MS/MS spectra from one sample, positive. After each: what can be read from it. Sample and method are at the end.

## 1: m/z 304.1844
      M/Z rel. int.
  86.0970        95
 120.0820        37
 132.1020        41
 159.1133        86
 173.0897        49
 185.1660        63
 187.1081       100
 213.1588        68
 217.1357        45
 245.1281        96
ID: Small ions: 120.0820 C8H10N+, 86.0970 C5H12N+. Often a marker: 120.0820 (phenylalanine immonium), 86.0970 (leucine or isoleucine immonium); isomers are possible. Tentative formulas, best first: C13H26N3O5+ 0.48. Retention time: 1.6 min.

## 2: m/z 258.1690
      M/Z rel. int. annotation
  86.0966        91 C5H12N+ (C8H12O4 lost)
  87.0999         6
 130.0966         5
 131.1190         7
 138.0915         7 C8H12NO+ (C5H12O3 lost)
 158.0913        11
 175.1193        15
 183.1134        16
 242.1494        10
 258.1693       100 C13H24NO4+ precursor
ID: Best ion formula, uncertain: C13H24NO4+. The call may need more than this one scan. Retention time: 1.6 min.
Possible structures for C13H23NO4 [M+H]+ (probability): 22% 4-oxo-4-(2,2,6,6-tetramethylpiperidin-4-yl)oxybutanoic acid, CC1(C)CC(OC(=O)CCC(=O)O)CC(C)(C)N1; 78% other

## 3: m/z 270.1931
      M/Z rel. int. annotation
  84.0801         7 C5H10N+ (C7H14N4O2 lost)
 120.0806         7 C8H10N+ (C4H14N4O2 lost)
 129.1059         7
 136.0777        14
 143.1189         6 C7H15N2O+ (C5H9N3O lost)
 147.1126         7 C6H15N2O2+ (C6H9N3 lost)
 179.0013         5
 183.1476        29
 211.1441        60 C11H19N2O2+ (CH5N3 lost)
 270.1924       100 C12H24N5O2+ precursor
ID: Best ion formula, uncertain: C12H24N5O2+. Retention time: 1.6 min.
Possible structures for C12H23N5O2 [M+H]+ (probability): 29% cyclo(L-Leu-Arg), CC(C)CC1NC(=O)C(CCCNC(=N)N)NC1=O; 71% other

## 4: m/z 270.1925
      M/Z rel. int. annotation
  98.0596         6 C5H8NO+ (C7H16N4O lost)
 120.0794         9
 130.0858         4 C6H12NO2+ (C6H12N4 lost)
 141.1031         6 C7H13N2O+ (C5H11N3O lost)
 183.1488        22 C10H19N2O+ (C2H5N3O lost)
 211.1431        46
 212.1486        16
 253.1595         7
 261.1392         5
 270.1923       100 C12H24N5O2+ precursor
ID: Best ion formula, uncertain: C12H24N5O2+. Retention time: 1.6 min.
Possible structures for C12H23N5O2 [M+H]+ (probability): 38% cyclo(L-Leu-Arg), CC(C)CC1NC(=O)C(CCCNC(=N)N)NC1=O; 3% CCC(C)C1NC(=O)C(CCCNC(=N)N)NC1=O (in silico); 59% other

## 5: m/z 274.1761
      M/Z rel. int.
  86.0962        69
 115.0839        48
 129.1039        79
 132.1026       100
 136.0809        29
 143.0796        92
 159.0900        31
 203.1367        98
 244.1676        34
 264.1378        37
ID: Small ions: 86.0962 C5H12N+. Often a marker: 86.0962 (leucine or isoleucine immonium); isomers are possible. Retention time: 1.6 min.

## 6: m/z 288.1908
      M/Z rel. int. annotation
  84.0806        29 C5H10N+
  86.0962        63 C5H12N+
 120.0811        21 C8H10N+ (C5H16N2O4 lost)
 129.1077        16
 143.1172        89 C7H15N2O+ (C6H11NO3 lost)
 144.1192        19
 171.1127       100 C8H15N2O2+ (C5H11NO2 lost)
 201.1262        19
 249.1643        16
 288.1911        27 C13H26N3O4+ precursor
ID: Best ion formula, uncertain: C13H26N3O4+. This scan alone may not settle the call. Retention time: 1.6 min.
Possible structures for C13H25N3O4 [M+H]+ (probability): 11% Gly-Ile-Val, CCC(C)C(NC(=O)CN)C(=O)NC(C(=O)O)C(C)C; 6% Gly-Leu-Val, CC(C)CC(NC(=O)CN)C(=O)NC(C(=O)O)C(C)C; 83% other

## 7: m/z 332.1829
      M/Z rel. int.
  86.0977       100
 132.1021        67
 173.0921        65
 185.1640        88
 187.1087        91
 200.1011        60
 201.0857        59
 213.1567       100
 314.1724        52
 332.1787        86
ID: Neutral losses: H2O to 314.1724. Small ions: 86.0977 C5H12N+. Often a marker: 86.0977 (leucine or isoleucine immonium); isomers are possible. Retention time: 1.6 min.

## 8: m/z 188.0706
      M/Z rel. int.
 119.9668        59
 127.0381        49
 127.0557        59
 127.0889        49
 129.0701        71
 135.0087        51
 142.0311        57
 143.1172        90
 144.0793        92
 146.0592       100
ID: Best ion formula, uncertain: C11H10NO2+. Retention time: 1.6 min.

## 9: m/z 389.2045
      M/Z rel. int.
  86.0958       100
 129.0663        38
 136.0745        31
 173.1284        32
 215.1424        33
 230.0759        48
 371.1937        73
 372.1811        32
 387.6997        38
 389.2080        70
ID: Neutral losses: H2O to 371.1937. Small ions: 86.0958 C5H12N+. Often a marker: 86.0958 (leucine or isoleucine immonium); isomers are possible. Retention time: 1.6 min.

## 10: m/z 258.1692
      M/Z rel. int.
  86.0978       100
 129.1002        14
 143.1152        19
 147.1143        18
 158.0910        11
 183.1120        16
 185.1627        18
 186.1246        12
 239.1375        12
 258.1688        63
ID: Small ions: 86.0978 C5H12N+. Often a marker: 86.0978 (leucine or isoleucine immonium); isomers are possible. Retention time: 1.6 min.

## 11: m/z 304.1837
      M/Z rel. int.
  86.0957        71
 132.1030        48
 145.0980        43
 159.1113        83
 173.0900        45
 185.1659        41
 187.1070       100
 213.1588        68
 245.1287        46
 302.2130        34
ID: Small ions: 132.1030 C6H14NO2+, 86.0957 C5H12N+. Often a marker: 86.0957 (leucine or isoleucine immonium); isomers are possible. Retention time: 1.6 min.

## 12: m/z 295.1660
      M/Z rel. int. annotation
  84.0444        43 C4H6NO+
  84.0808        25 C5H10N+
  86.0969        91 C5H12N+
 120.0811       100 C8H10N+ (C7H13NO4 lost)
 166.0874        57 C9H12NO2+ (C6H11NO2 lost)
 177.1030        29 C10H13N2O+ (C5H10O3 lost)
 182.0812        28 C9H12NO3+ (C6H11NO lost)
 201.1243        27 C9H17N2O3+ (C6H6O lost)
 277.1160        92
 295.1633        58 C15H23N2O4+ precursor
ID: [M+H]+ of C15H22N2O4; probably H-Leu-Tyr-OH, CC(C)CC(N)C(=O)NC(Cc1ccc(O)cc1)C(=O)O or a near isomer. Class: Carboxylic acids and derivatives. Retention time: 1.6 min.
Possible structures for C15H22N2O4 [M+H]+ (probability): 19% H-Leu-Tyr-OH, CC(C)CC(N)C(=O)NC(Cc1ccc(O)cc1)C(=O)O; 10% Ile-Tyr, CCC(C)C(N)C(=O)NC(Cc1ccc(O)cc1)C(=O)O; 71% other

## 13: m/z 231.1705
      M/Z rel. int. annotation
  86.0964       100 C5H12N+ (C6H11NO3 lost)
 116.0683         8
 118.0866        10 C5H12NO2+ (C6H11NO lost)
 132.1025        12 C6H14NO2+ (C5H9NO lost)
 231.1704        89 C11H23N2O3+ precursor
ID: C11H23N2O3+; most likely C11H22N2O3 as [M+H]+. No structure assigned. Class: Carboxylic acids and derivatives. This scan alone may not settle the call. Retention time: 1.6 min.

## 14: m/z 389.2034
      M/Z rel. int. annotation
  86.0968        47 C5H12N+
 132.1036        32
 201.1249        33 C9H17N2O3+ (C7H12N2O4 lost)
 203.1015        36 C8H15N2O4+ (C8H14N2O3 lost)
 212.0995        38
 258.1114        39
 371.1892        69
 372.1752        36 C16H26N3O7+ (NH3 lost)
 387.2109        51
 389.2044       100 C16H29N4O7+ precursor
ID: Best ion formula, uncertain: C16H29N4O7+. This scan alone may not settle the call. Retention time: 1.6 min.

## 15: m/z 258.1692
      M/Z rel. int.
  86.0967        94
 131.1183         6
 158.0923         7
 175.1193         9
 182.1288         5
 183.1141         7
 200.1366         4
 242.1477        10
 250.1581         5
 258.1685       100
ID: Best ion formula, uncertain: C13H24NO4+. The call may need more than this one scan. Retention time: 1.6 min.

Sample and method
Organism: Mus musculus
MS platform: Bruker impact HD (Q-TOF)
Study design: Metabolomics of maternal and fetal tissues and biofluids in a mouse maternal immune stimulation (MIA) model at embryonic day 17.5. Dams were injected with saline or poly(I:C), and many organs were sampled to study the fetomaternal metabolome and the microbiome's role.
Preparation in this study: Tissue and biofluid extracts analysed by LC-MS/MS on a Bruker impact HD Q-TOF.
Sample metadata: time: embryonic day 17.5; treatment: poly(I:C) (maternal immune stimulation)
Study: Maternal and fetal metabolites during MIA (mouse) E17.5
